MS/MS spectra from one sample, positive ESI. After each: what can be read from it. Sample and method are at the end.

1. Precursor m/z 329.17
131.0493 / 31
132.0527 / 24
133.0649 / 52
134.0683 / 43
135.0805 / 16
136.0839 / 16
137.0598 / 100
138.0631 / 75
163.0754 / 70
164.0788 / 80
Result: By mass alone: 135.0805 C9H11O+. Elutes at 4.2 min.

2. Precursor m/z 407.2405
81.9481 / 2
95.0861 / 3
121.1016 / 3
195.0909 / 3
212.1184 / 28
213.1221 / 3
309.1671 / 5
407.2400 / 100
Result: By mass alone: 95.0861 C7H11+. Elutes at 4.2 min.

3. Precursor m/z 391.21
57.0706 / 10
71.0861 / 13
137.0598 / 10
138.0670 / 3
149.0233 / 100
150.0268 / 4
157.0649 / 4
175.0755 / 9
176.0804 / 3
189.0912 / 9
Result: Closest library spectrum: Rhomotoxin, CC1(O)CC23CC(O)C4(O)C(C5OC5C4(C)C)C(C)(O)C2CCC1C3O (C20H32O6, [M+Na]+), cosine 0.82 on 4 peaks; too weak to name it. By mass alone: 71.0861 C5H11+. Elutes at 4.2 min.

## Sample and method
Source: Euphorbiaceae
MS platform: Q-Exactive Plus
Preparation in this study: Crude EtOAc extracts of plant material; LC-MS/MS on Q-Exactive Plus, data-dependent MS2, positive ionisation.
Method: Q-Exactive Plus, ddMS2, positive mode
Extract: ethyl acetate
Material: plant crude extract
Setting: New Caledonia
Study: New Caledonian Euphorbiaceae part2
